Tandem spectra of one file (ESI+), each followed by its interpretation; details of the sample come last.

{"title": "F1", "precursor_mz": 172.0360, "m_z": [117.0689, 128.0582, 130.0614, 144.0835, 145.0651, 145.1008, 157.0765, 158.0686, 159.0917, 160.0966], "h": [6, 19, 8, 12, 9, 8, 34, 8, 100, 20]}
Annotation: Not annotated. RT = 4.9 min

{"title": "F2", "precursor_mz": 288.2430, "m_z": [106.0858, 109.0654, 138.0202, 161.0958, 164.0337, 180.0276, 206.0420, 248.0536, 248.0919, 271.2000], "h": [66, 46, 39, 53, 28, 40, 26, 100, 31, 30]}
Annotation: No annotation. RT = 4.8 min

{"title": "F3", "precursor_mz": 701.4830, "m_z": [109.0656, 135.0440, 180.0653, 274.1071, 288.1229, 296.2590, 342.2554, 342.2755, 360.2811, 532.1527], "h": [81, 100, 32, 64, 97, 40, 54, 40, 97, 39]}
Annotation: Fragments with one fitting formula: 109.0656 C7H9O+. RT = 4.7 min

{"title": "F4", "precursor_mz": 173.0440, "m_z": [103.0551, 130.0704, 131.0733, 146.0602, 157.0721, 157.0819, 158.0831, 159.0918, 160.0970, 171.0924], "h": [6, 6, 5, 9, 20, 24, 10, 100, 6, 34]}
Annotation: Fragments with one fitting formula: 103.0551 C8H7+. RT = 4.5 min

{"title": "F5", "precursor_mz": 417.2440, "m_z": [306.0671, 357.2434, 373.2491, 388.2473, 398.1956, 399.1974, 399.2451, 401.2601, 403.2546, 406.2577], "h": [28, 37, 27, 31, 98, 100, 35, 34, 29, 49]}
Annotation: No confident match or formula. RT = 4.9 min

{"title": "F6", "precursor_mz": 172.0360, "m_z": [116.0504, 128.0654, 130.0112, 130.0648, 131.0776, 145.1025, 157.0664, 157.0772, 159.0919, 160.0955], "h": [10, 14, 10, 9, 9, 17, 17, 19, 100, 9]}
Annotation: Fragments with one fitting formula: 116.0504 C8H6N+. RT = 5.0 min

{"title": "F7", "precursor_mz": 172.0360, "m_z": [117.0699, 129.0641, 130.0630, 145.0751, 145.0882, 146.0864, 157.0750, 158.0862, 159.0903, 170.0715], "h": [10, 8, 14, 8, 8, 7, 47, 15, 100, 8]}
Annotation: Not annotated. RT = 4.9 min

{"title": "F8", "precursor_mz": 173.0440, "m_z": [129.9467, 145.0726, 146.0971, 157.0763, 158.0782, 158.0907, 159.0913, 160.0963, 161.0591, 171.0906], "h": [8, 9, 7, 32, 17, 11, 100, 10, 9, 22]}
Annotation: Not annotated. RT = 4.5 min

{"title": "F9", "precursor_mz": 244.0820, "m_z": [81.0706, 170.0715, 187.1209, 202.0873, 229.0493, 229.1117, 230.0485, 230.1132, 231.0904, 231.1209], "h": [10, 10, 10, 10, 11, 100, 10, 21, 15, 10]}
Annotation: Fragments with one fitting formula: 170.0715 C10H8N3+, 81.0706 C6H9+. RT = 4.5 min

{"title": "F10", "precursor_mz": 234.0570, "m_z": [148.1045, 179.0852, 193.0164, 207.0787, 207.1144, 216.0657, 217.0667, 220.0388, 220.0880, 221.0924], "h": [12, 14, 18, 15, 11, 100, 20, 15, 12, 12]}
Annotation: No annotation. RT = 4.5 min

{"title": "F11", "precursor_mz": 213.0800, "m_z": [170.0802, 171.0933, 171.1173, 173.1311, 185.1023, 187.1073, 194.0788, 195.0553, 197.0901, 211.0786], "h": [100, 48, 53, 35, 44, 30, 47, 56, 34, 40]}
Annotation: Not annotated. RT = 4.9 min

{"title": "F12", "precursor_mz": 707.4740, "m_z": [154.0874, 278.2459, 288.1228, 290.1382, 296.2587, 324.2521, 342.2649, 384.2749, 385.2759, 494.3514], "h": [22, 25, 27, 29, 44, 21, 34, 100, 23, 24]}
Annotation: Unknown. RT = 4.9 min

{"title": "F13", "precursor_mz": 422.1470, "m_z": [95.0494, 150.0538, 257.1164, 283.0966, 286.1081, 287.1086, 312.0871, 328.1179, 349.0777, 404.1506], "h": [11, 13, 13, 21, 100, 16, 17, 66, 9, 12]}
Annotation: Fragments with one fitting formula: 95.0494 C6H7O+. RT = 4.4 min

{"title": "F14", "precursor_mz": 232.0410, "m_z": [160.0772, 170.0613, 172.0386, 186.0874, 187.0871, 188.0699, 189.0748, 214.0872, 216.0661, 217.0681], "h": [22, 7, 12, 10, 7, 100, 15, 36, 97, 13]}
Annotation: Probably not a sample metabolite as such: calcium adduct ion, CaC8H15NO2Cl+. RT = 4.5 min

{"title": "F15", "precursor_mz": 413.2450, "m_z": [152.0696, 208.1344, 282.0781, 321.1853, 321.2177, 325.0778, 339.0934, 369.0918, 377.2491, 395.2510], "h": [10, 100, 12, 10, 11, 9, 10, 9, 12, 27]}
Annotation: Likely formula C24H32N2O4 ([M+H]+, ion C24H33N2O4+). RT = 4.7 min.
Assigned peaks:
  208.1344 C12H18NO2+
  321.1853 C22H25O2+ loss of C2H8N2O2
  321.2177 C18H29N2O3+ loss of C6H4O

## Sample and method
Sample origin: Lecanicillium psalliotae
Acquired on: Xevo TQ MS
Strain: H35
Medium: brown rice
Data set: L psaliote H35 pure compared on three substrates
Accession: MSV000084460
